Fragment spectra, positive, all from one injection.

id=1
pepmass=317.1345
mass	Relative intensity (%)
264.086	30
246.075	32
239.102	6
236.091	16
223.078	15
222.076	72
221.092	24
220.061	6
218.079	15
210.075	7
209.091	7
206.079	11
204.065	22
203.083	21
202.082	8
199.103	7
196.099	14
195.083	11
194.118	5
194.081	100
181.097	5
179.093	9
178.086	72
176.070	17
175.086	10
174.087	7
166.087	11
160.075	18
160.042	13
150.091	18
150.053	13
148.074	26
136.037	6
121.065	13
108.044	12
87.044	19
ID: Ion formula probably C13H21N2O7+. (p = 0.61). It comes off at 2.0 min.
Peak assignments: 87.044 C4H7O2+; 108.044 C6H6NO+; 121.065 C8H9O+; 136.037 C7H6NO2+; 148.074 C9H10NO+; 150.053 C8H8NO2+; 150.091 C9H12NO+; 160.075 C10H10NO+; 166.087 C9H12NO2+; 175.086 C10H11N2O+; 176.070 C10H10NO2+; 178.086 C10H12NO2+; 181.097 C9H13N2O2+; 194.081 C10H12NO3+; 194.118 C11H16NO2+; 203.083 C11H11N2O2+; 204.065 C11H10NO3+; 206.079 C11H12NO3+; 209.091 C10H13N2O3+; 210.075 C10H12NO4+; 218.079 C12H12NO3+ (loss of CH9NO4); 220.061 C11H10NO4+ (loss of C2H11NO3); 221.092 C11H13N2O3+ (loss of C2H8O4); 222.076 C11H12NO4+ (loss of C2H9NO3); 236.091 C12H14NO4+ (loss of CH7NO3); 239.102 C11H15N2O4+ (loss of C2H6O3); 246.075 C13H12NO4+ (loss of H9NO3); 264.086 C13H14NO5+ (loss of 2 H2O + NH3)

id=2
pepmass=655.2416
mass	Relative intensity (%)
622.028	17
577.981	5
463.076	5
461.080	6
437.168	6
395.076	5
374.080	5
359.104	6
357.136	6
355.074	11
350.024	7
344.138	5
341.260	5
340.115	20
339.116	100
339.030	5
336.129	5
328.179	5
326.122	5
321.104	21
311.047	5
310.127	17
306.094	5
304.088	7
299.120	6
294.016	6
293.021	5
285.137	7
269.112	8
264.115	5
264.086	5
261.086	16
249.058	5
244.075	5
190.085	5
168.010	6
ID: Ion formula probably C26H40N4NaO14+. Another ion of the same compound would help confirm this. (p = 0.50). It comes off at 2.0 min.
Peak assignments: 341.260 C22H33N2O+; 463.076 C14H20N2NaO14+

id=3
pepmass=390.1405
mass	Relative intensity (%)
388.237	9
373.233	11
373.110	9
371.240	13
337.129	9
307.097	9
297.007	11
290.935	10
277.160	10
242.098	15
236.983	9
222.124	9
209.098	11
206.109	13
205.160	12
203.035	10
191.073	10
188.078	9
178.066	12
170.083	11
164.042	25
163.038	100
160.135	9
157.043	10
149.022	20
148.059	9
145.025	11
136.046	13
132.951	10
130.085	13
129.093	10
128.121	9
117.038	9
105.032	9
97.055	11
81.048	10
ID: Ion formula probably C16H24NO10+. Another ion of the same compound would help confirm this. (p = 0.62). It comes off at 2.6 min.
Peak assignments: 105.032 C7H5O+; 130.085 C6H12NO2+; 148.059 C5H10NO4+; 149.022 C8H5O3+; 163.038 C9H7O3+; 178.066 C13H8N+; 203.035 C11H7O4+; 205.160 C14H21O+; 209.098 C15H13O+; 373.110 C16H21O10+ (loss of NH3)

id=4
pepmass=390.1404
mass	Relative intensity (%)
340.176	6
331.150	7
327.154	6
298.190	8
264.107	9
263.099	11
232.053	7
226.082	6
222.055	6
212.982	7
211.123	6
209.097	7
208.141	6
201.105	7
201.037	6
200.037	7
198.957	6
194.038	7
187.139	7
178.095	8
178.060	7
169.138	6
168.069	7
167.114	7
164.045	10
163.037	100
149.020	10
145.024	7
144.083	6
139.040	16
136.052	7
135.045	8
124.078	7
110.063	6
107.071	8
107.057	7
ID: Ion formula probably C16H24NO10+. A better scan would help confirm this. Much of the strong signal is not assigned to this ion. It comes off at 3.3 min.

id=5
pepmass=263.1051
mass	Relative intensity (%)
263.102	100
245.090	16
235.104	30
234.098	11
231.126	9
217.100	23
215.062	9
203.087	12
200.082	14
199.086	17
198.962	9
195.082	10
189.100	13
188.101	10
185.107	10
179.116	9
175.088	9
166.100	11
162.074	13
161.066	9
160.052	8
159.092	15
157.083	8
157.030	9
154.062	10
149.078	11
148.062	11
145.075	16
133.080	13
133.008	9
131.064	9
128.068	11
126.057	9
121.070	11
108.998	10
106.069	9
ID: Ion formula probably C13H15N2O4+. A better scan would help confirm this. It comes off at 2.0 min.

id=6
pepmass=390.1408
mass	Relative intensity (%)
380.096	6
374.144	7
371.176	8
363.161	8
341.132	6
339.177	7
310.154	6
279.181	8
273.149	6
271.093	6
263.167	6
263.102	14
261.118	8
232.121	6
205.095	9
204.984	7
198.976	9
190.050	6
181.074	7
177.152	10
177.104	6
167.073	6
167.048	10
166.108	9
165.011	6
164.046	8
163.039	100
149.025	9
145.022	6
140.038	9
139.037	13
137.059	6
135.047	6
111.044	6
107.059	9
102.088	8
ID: Ion C16H24NO10+, likely [M+NH4]+ of C16H20O10; structure open. A better scan would help confirm this. (p = 0.82). It comes off at 3.2 min.
Peak assignments: 111.044 C6H7O2+; 137.059 C8H9O2+; 139.037 C7H7O3+; 163.039 C9H7O3+; 166.108 C6H16NO4+; 167.048 C12H7O+; 190.050 C10H8NO3+

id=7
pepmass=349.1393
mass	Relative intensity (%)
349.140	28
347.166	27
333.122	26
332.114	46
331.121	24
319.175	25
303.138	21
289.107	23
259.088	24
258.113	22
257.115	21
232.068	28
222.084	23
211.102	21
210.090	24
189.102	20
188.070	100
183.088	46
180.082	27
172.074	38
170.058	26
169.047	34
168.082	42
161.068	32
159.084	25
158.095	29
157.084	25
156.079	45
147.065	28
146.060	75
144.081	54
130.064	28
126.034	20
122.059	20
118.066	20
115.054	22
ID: Ion C17H21N2O6+, likely [M+H]+ of C17H20N2O6; structure open. (p = 0.80). It comes off at 3.8 min.
Peak assignments: 115.054 C9H7+; 118.066 C8H8N+; 122.059 C7H8NO+; 130.064 C9H8N+; 144.081 C10H10N+; 146.060 C9H8NO+; 156.079 C11H10N+; 157.084 C8H13O3+; 158.095 C11H12N+; 168.082 C12H10N+; 169.047 C3H9N2O6+; 172.074 C11H10NO+; 180.082 C13H10N+; 188.070 C11H10NO2+; 189.102 C11H13N2O+; 210.090 C14H12NO+; 258.113 C15H16NO3+ (loss of C2H5NO3); 259.088 C17H11N2O+ (loss of H10O5); 289.107 C16H17O5+ (loss of CH4N2O); 332.114 C17H18NO6+ (loss of NH3); 349.140 C17H21N2O6+ precursor

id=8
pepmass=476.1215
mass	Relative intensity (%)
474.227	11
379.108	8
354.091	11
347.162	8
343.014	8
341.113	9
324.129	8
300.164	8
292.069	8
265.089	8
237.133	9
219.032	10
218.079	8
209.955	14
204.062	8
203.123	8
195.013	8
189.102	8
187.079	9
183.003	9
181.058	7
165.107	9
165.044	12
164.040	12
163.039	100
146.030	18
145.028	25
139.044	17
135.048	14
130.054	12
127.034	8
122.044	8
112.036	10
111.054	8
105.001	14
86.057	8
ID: Ion formula probably C22H22NO11+. (p = 0.63). It comes off at 2.3 min.
Peak assignments: 122.044 C3H8NO4+; 145.028 C9H5O2+; 163.039 C9H7O3+; 195.013 C5H7O8+; 218.079 C12H12NO3+; 292.069 C10H14NO9+
Structure candidates for C22H18O11 [M+NH4]+, most likely first: O=C(C=Cc1ccc(O)c(O)c1)OC(=O)CC(O)C(=O)OC(=O)C=Cc1ccc(O)c(O)c1 10%; O=C(C=Cc1ccc(O)c(O)c1)OC(C(=O)O)C(O)(C(=O)O)C(=O)C=Cc1ccccc1O 5%; none of these 85%

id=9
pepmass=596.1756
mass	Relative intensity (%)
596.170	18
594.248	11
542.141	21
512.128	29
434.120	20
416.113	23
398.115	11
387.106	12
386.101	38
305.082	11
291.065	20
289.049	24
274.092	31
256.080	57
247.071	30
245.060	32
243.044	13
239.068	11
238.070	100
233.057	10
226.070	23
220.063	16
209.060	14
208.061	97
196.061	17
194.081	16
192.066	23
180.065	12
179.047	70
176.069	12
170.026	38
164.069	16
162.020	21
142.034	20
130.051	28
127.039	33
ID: Neutral losses: 3 H2O to 542.141, C6H10O5 to 434.120, C6H12O6 to 416.113. Candidate ion formulas, none certain: C30H30NO12+, score 0.17. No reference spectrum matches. It comes off at 3.7 min.

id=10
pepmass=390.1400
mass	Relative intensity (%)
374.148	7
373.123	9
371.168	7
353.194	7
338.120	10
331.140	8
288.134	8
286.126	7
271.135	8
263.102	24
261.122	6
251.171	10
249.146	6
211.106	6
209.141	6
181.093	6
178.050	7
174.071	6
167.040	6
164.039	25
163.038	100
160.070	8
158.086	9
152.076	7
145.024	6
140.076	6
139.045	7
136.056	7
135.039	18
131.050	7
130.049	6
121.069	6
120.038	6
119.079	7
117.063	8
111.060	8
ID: Ion formula probably C16H24NO10+. A better scan would help confirm this. (p = 0.87). It comes off at 3.3 min.
Peak assignments: 131.050 C9H7O+; 163.038 C9H7O3+; 178.050 C9H8NO3+; 249.146 C15H21O3+; 331.140 C15H23O8+ (loss of CHNO2)

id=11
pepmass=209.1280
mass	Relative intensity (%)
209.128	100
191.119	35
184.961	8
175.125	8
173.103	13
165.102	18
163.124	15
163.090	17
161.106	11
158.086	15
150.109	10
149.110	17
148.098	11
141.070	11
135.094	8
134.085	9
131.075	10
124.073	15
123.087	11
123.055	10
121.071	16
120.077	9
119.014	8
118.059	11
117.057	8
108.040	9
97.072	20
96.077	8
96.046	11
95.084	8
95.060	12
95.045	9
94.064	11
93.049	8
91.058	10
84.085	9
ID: Ion formula probably C11H17N2O2+. It comes off at 2.1 min.

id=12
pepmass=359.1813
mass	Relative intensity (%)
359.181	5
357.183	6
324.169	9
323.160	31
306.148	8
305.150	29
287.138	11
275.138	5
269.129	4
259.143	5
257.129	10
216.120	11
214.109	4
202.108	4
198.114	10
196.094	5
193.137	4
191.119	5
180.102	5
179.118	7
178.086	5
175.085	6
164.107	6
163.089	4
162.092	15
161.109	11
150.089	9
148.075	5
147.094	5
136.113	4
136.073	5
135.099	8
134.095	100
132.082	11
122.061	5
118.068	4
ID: Ion C16H27N2O7+, likely [M+H]+ of C16H26N2O7; structure open. (p = 0.81). It comes off at 3.6 min.
Peak assignments: 122.061 C7H8NO+; 132.082 C9H10N+; 134.095 C9H12N+; 136.113 C9H14N+; 148.075 C9H10NO+; 150.089 C9H12NO+; 161.109 C10H13N2+; 162.092 C10H12NO+; 164.107 C10H14NO+; 175.085 C10H11N2O+; 178.086 C10H12NO2+; 179.118 C10H15N2O+; 180.102 C10H14NO2+; 191.119 C11H15N2O+; 198.114 C10H16NO3+; 216.120 C10H18NO4+; 257.129 C15H17N2O2+; 259.143 C15H19N2O2+; 275.138 C15H19N2O3+ (loss of CH8O4); 287.138 C16H19N2O3+ (loss of H8O4); 305.150 C16H21N2O4+ (loss of 3 H2O); 323.160 C16H23N2O5+ (loss of 2 H2O); 359.181 C16H27N2O7+ precursor
Structure candidates for C16H26N2O7 [M+H]+, most likely first: O=Cc1ccc(CO)n1CCCCNCC(=O)C(O)C(O)C(O)CO (in silico) 15%; none of these 85%

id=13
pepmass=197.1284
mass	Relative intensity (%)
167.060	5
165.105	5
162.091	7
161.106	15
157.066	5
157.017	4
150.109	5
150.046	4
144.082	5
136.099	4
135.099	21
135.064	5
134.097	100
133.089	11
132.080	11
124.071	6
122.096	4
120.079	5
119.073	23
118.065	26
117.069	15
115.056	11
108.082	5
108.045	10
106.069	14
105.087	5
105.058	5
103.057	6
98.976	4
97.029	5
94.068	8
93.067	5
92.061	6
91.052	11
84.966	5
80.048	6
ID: Ion C10H17N2O2+, likely [M+H]+ of C10H16N2O2; structure open. (p = 0.80). It comes off at 3.1 min.
Peak assignments: 80.048 C5H6N+; 93.067 C2H9N2O2+; 97.029 C5H5O2+; 108.045 C6H6NO+ (loss of C4H11NO); 108.082 C7H10N+ (loss of C3H7NO2); 117.069 C9H9+ (loss of CH8N2O2); 118.065 C8H8N+ (loss of C2H9NO2); 122.096 C8H12N+ (loss of C2H5NO2); 132.080 C9H10N+ (loss of CH7NO2); 134.097 C9H12N+ (loss of CH5NO2); 144.082 C10H10N+ (loss of 2 H2O + NH3); 161.106 C10H13N2+ (loss of 2 H2O); 162.091 C10H12NO+ (loss of H2O + NH3)

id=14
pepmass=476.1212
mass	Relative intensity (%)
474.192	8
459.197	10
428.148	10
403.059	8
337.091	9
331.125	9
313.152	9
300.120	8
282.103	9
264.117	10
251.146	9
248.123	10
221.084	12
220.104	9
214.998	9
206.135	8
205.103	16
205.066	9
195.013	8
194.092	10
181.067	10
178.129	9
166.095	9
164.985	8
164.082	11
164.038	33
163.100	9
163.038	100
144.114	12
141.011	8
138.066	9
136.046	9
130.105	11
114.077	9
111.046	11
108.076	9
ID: Ion C19H26NO11S+, likely [M+H]+ of C19H25NO11S; structure open. A better scan would help confirm this. (p = 0.84). It comes off at 2.3 min.
Peak assignments: 163.038 C9H7O3+; 164.038 C5H10NO3S+; 164.985 C4H5O5S+; 181.067 C10H13OS+; 221.084 C9H17O4S+; 300.120 C17H18NO4+; 337.091 C16H17O8+

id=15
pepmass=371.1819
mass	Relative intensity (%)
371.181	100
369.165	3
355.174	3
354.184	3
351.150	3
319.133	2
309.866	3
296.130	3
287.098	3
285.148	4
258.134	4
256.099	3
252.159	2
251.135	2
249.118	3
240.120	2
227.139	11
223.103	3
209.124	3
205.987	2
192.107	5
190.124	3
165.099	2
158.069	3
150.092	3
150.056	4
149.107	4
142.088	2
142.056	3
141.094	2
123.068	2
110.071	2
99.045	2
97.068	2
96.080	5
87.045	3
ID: Fragments with one fitting formula: 142.088 C7H12NO2+, 87.045 C4H7O2+. Formula: undetermined. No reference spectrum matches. It comes off at 2.9 min.

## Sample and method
Source: Solanum tuberosum
Instrument: maXis Impact
Study design: Metabolites of potato tubers were profiled by C18 LC-MS/MS in positive mode. Six potato types with white, red or purple flesh were compared after six processing methods (raw, baked, fried, chipped, microwaved, steamed), with three replicates each.
Treatment: Fries
Flesh color: Purple
Material: potato tuber
Strain: All Blue
Method: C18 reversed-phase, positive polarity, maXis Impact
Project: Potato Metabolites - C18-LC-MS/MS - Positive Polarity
